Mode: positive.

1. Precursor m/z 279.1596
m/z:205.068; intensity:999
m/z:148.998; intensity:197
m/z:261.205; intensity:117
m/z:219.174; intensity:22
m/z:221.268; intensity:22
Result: The ion is C16H23O4+. This scan alone may not settle the call. Some main peaks are unassigned, so the spectrum may be mixed. Observed at 521 s.

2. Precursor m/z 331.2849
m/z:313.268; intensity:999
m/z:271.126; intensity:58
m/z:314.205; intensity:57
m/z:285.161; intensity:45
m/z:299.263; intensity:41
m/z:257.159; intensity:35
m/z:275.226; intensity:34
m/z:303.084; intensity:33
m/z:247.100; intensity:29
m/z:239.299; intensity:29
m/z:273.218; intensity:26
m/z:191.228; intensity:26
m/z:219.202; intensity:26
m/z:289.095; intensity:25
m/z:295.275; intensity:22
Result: Ion formula probably C19H39O4+. Some main peaks are unassigned, so the spectrum may be mixed. Observed at 577 s.

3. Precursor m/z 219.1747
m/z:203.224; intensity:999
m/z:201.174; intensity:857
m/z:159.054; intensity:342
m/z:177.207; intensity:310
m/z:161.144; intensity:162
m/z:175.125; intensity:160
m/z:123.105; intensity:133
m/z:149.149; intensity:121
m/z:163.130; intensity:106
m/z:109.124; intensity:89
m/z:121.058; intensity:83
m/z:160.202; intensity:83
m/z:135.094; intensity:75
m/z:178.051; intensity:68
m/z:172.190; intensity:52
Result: Ion formula probably C15H23O+. This scan alone may not settle the call. Observed at 545 s.

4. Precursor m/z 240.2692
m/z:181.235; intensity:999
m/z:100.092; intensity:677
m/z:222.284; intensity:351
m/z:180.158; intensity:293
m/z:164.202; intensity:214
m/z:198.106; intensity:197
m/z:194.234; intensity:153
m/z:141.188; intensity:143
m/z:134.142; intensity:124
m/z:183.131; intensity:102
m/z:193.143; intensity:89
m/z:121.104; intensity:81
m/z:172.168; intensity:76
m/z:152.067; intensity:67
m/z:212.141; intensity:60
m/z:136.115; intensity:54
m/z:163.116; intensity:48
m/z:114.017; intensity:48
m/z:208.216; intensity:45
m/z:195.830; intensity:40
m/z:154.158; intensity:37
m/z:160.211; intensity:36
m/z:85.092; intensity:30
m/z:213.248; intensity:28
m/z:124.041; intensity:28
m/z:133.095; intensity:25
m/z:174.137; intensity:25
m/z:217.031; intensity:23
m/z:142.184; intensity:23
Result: Ion formula probably C16H34N+. Observed at 590 s.

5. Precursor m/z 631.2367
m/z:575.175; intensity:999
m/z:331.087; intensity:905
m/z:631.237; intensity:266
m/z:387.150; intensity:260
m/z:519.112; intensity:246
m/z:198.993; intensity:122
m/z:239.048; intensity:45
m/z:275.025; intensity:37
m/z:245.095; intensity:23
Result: Losses from the precursor: C4H8 to 575.175. Ranked ion formulas (unconfirmed): C36H41O6P2+, score 0.10. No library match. Observed at 560 s.

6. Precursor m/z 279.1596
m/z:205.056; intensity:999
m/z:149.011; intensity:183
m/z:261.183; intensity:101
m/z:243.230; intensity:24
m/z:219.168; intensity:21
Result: The ion is C16H23O4+. This scan alone may not settle the call. Some main peaks are unassigned, so the spectrum may be mixed. Observed at 550 s.

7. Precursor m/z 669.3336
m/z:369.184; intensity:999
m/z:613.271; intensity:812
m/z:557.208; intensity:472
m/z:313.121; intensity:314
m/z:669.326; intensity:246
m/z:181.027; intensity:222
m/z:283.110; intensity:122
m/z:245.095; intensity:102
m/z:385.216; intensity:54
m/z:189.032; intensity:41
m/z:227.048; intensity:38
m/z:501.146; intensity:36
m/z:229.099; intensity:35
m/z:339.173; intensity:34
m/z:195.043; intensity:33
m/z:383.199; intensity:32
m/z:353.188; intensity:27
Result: Losses from the precursor: C4H8 to 613.271. Ranked ion formulas (unconfirmed): C34H55O9P2+, score 0.15. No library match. Observed at 542 s.

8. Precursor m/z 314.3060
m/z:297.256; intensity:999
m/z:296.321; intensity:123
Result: Ion formula probably C19H40NO2+. Some main peaks are unassigned, so the spectrum may be mixed. Observed at 584 s.

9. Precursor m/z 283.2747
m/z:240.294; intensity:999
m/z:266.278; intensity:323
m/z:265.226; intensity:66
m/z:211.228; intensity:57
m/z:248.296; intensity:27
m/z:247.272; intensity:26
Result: Ion formula probably C17H35N2O+. This scan alone may not settle the call. Some main peaks are unassigned, so the spectrum may be mixed. Observed at 583 s.

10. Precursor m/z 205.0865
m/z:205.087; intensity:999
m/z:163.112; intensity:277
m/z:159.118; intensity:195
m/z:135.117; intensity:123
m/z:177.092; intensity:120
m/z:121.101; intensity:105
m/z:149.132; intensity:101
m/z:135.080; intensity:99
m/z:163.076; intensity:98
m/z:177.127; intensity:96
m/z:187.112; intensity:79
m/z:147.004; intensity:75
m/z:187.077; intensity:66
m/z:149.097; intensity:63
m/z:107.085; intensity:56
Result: Ion formula probably C12H13O3+. This scan alone may not settle the call. Observed at 587 s.

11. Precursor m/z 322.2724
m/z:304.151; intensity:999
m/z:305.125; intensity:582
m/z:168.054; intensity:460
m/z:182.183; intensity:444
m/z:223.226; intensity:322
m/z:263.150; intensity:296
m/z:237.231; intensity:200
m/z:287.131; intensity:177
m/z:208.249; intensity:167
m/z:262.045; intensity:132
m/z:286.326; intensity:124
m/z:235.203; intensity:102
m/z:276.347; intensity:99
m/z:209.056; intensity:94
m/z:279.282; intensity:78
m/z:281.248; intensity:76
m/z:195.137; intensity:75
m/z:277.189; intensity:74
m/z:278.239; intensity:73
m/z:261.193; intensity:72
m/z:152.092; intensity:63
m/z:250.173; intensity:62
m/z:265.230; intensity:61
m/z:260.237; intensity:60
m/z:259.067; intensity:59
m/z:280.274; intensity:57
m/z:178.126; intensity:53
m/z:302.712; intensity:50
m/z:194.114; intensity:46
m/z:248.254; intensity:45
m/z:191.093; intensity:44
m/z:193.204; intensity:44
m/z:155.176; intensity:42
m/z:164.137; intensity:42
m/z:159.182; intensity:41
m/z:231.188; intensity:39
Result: The ion is C18H37NNaO2+. Another ion of the same compound would help confirm this. Observed at 538 s.

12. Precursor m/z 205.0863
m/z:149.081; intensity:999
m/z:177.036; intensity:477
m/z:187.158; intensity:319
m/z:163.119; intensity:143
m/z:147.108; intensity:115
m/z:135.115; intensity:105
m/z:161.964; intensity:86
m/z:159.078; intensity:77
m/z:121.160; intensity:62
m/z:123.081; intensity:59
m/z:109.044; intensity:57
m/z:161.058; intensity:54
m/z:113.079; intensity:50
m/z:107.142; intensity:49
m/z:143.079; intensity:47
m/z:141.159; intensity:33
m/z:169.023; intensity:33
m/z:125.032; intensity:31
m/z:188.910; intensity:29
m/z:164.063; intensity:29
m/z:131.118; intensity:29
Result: Ion formula probably C12H13O3+. This scan alone may not settle the call. Some main peaks are unassigned, so the spectrum may be mixed. Observed at 566 s.

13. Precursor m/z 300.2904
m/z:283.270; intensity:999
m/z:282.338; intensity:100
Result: The ion is C18H38NO2+. Some main peaks are unassigned, so the spectrum may be mixed. Observed at 524 s.

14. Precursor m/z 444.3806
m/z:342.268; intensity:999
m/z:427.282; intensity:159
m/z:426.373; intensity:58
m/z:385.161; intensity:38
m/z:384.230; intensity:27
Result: Ranked ion formulas (unconfirmed): C24H50N3O4+, score 0.09. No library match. Observed at 580 s.

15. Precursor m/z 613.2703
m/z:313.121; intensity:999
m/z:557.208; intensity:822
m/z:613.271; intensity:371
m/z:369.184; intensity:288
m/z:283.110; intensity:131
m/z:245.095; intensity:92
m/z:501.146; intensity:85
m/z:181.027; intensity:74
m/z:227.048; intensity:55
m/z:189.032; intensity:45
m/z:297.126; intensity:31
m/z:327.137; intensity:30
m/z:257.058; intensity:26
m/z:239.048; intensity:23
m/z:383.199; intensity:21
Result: Losses from the precursor: C4H8 to 557.208. Ranked ion formulas (unconfirmed): C30H47O9P2+, score 0.18. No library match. Observed at 524 s.

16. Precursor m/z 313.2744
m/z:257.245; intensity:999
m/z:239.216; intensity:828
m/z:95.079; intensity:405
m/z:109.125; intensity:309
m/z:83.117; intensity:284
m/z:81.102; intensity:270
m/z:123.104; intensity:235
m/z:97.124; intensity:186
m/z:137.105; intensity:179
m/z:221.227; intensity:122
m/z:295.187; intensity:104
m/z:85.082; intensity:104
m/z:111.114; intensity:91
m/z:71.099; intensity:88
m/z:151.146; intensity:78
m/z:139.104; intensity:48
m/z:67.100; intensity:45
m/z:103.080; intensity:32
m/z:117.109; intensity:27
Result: The ion is C19H37O3+. This scan alone may not settle the call. Observed at 572 s.

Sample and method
Species: Homo sapiens
Mass spectrometer: LTQ Velos ETD
Sample: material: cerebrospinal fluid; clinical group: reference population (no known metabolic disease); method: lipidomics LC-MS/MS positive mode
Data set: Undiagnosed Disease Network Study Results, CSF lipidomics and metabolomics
